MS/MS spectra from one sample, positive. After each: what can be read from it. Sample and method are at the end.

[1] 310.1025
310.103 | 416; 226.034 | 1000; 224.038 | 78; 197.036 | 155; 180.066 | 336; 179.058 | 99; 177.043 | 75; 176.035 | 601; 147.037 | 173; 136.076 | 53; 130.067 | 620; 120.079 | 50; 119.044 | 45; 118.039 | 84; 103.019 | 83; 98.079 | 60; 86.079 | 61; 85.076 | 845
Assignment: Low-mass fragments fit 136.076 C8H10NO+, 120.079 C8H10N+, 118.039 C6H4N3+, 85.076 C4H9N2+. Eluted at 5.0 min.

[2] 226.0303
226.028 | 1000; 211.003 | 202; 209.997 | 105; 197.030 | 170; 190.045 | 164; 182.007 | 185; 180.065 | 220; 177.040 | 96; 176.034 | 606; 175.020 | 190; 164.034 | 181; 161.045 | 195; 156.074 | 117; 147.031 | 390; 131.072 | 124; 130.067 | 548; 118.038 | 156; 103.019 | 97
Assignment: Likely calcium adduct ion: CaC9H13NOCl+. Eluted at 5.1 min.

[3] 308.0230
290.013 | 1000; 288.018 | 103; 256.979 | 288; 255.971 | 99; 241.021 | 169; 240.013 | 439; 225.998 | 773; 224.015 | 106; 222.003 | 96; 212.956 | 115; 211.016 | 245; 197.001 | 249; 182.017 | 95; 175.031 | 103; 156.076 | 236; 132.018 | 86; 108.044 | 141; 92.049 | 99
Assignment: Likely iron adduct ion: FeC9H18NO5S+. Eluted at 5.5 min.

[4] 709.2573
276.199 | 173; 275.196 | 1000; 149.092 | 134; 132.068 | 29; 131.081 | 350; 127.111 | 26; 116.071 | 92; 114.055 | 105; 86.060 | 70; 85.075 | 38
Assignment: Low-mass fragments fit 116.071 C5H10NO2+, 114.055 C5H8NO2+, 86.060 C4H8NO+. Eluted at 6.0 min.

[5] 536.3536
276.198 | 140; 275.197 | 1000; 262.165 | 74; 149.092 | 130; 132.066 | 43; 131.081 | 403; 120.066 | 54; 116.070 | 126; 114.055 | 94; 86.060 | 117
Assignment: Low-mass fragments fit 131.081 C5H11N2O2+, 120.066 C4H10NO3+, 116.070 C5H10NO2+, 114.055 C5H8NO2+, 86.060 C4H8NO+. Eluted at 6.0 min.

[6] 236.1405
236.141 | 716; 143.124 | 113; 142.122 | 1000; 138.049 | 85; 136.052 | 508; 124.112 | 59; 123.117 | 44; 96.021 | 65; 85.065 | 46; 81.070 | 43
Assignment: Low-mass fragments fit 142.122 C8H16NO+, 124.112 C8H14N+. Ranked ion formulas (unconfirmed): C10H23NO3P+ (82% of fragment height). Eluted at 6.4 min.

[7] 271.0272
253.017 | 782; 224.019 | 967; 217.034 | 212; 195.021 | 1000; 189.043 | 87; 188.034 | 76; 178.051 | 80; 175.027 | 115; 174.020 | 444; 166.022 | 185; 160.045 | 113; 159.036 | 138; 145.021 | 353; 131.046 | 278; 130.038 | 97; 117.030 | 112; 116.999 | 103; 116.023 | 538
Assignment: Likely formula C11H8ClFN2O3 ([M+H]+, ion C11H9ClFN2O3+). Eluted at 6.4 min.

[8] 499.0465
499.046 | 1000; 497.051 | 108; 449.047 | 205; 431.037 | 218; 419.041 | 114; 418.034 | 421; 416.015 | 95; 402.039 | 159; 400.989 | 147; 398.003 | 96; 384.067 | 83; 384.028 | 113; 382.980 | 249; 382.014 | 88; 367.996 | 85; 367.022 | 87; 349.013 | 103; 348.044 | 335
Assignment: Ranked ion formulas (unconfirmed): C24H16FO9S+ (96% of fragment height). Eluted at 6.7 min.

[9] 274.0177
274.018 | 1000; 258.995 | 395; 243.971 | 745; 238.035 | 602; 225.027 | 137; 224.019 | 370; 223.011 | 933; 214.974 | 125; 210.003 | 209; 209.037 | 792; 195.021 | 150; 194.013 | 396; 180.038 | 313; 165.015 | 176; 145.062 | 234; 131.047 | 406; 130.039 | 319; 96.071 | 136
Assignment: Unassigned. Eluted at 6.8 min.

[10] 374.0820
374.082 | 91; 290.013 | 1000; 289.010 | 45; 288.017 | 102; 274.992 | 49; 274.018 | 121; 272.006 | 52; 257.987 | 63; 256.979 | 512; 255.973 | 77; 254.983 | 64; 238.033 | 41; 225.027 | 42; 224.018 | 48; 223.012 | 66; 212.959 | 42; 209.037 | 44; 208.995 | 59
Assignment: Ranked ion formulas (unconfirmed): C14H20N3O5S2+ (86% of fragment height). Eluted at 7.2 min.

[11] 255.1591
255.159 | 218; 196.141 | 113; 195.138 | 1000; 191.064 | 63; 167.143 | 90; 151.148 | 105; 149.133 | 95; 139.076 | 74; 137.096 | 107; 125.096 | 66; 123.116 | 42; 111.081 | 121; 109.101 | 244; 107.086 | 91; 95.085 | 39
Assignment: Likely formula C14H22O4 ([M+H]+, ion C14H23O4+). Eluted at 8.3 min.
Peak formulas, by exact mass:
109.101 C8H13+ (C6H10O4 lost)
123.116 C9H15+ (C5H8O4 lost)
125.096 C8H13O+ (C6H10O3 lost)
137.096 C9H13O+ (C5H10O3 lost)
139.076 C8H11O2+ (C6H12O2 lost)
149.133 C11H17+ (C3H6O4 lost)
151.148 C11H19+ (C3H4O4 lost)
167.143 C11H19O+ (C3H4O3 lost)
195.138 C12H19O2+ (C2H4O2 lost)
255.159 precursor

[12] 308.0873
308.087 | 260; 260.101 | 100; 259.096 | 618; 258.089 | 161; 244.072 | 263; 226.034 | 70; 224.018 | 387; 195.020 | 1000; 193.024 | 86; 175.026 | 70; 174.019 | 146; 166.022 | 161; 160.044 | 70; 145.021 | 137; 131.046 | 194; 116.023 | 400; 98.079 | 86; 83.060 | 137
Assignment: Losses from the precursor: CH2O2 + H2O to 244.072. Low-mass fragments fit 83.060 C4H7N2+. Eluted at 8.5 min.

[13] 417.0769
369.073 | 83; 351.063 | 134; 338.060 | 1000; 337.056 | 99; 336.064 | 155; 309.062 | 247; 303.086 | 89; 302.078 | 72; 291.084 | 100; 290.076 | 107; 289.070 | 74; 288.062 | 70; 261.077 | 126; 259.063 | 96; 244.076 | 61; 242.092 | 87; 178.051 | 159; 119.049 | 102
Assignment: Ranked ion formulas (unconfirmed): C16H21N2O7S2+ (94% of fragment height). Eluted at 8.5 min.

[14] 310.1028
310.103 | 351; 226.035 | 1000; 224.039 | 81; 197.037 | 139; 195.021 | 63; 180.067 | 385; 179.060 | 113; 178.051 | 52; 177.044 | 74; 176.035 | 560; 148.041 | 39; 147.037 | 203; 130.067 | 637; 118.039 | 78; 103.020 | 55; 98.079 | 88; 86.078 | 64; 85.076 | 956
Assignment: Low-mass fragments fit 118.039 C6H4N3+, 85.076 C4H9N2+. Eluted at 8.6 min.

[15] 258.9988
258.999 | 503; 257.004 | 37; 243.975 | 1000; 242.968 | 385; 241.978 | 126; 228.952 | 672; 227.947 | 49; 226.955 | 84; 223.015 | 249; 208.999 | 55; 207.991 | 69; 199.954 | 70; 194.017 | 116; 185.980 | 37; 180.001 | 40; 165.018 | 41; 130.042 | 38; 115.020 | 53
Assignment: Ranked ion formulas (unconfirmed): C9H8O7P+ (50% of fragment height). Eluted at 9.1 min.

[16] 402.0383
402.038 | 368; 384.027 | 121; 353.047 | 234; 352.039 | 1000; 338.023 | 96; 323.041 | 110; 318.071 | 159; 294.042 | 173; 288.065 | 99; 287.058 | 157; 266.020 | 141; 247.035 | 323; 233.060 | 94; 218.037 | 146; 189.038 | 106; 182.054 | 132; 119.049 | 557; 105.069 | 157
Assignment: Losses from the precursor: H2O to 384.027. Low-mass fragments fit 105.069 C8H9+. Eluted at 9.3 min.

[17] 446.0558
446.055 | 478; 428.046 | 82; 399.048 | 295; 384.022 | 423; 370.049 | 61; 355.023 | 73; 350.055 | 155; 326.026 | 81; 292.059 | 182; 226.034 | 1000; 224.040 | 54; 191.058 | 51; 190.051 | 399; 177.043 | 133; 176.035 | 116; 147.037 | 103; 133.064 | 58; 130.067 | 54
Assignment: Ranked ion formulas (unconfirmed): C20H11F3N3O6+ (93% of fragment height); C19H14FN3O7P+ (96% of fragment height). Eluted at 9.4 min.

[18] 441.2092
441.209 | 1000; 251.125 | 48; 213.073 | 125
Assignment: Likely formula C20H34O9 ([M+Na]+, ion C20H34NaO9+). Eluted at 9.5 min.
Peak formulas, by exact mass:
213.073 C8H14NaO5+
251.125 C12H20NaO4+ (C8H14O5 lost)
441.209 precursor

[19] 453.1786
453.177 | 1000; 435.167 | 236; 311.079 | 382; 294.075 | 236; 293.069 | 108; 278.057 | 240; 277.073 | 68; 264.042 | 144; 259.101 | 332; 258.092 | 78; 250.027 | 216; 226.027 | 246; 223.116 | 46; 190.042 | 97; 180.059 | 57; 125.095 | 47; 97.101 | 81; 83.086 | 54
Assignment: Losses from the precursor: H2O to 435.167. Low-mass fragments fit 97.101 C7H13+, 83.086 C6H11+. Ranked ion formulas (unconfirmed): C20H29N4O6S+ (100% of fragment height). Eluted at 9.5 min.

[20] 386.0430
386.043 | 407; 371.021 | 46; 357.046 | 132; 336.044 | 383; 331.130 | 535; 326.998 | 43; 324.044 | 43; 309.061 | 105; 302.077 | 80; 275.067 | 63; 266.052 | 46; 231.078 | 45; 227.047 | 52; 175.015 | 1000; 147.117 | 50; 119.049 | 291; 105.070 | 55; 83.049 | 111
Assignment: Likely iron adduct ion: FeC18H18O6+. This scan alone may not settle the call. Eluted at 10.0 min.

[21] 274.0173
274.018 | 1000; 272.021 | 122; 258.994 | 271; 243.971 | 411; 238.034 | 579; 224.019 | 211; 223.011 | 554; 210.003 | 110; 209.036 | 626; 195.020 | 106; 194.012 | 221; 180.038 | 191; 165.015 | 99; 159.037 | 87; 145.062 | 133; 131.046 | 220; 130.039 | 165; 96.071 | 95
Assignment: Unknown. Eluted at 10.0 min.

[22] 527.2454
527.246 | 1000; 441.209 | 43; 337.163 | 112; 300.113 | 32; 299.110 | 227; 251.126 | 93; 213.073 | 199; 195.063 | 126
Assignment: Likely formula C24H40O11 ([M+Na]+, ion C24H40NaO11+). Eluted at 10.2 min.
Peak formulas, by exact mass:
213.073 C8H14NaO5+
337.163 C18H25O6+ (C6H15NaO5 lost)
527.246 precursor

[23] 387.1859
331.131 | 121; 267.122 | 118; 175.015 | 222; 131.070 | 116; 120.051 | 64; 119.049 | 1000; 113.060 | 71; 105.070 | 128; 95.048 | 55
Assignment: Low-mass fragments fit 131.070 C6H11O3+, 113.060 C6H9O2+, 105.070 C8H9+. Eluted at 10.2 min.

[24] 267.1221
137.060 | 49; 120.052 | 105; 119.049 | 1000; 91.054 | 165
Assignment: Likely formula C14H18O5 ([M+H]+, ion C14H19O5+). Eluted at 10.3 min.
Peak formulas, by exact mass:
91.054 C7H7+ (C7H12O5 lost)
119.049 C8H7O+ (C6H12O4 lost)
137.060 C8H9O2+ (C6H10O3 lost)

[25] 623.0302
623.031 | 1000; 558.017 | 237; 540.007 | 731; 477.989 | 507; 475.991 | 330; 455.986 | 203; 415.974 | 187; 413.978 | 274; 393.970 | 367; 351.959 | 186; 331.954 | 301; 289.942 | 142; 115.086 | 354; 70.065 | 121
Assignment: Low-mass fragments fit 115.086 C5H11N2O+, 70.065 C4H8N+. Commonly read as 70.065 (proline immonium), though other structures fit. Eluted at 14.1 min.

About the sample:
Species: Burkholderia cenocepacia
MS platform: impact II
Sample metadata: genotype: hmgA mutant (pyomelanin-producing); method: positive mode, impact II; extract: ethyl acetate; strain: K56-2; medium: M9 minimal medium
Data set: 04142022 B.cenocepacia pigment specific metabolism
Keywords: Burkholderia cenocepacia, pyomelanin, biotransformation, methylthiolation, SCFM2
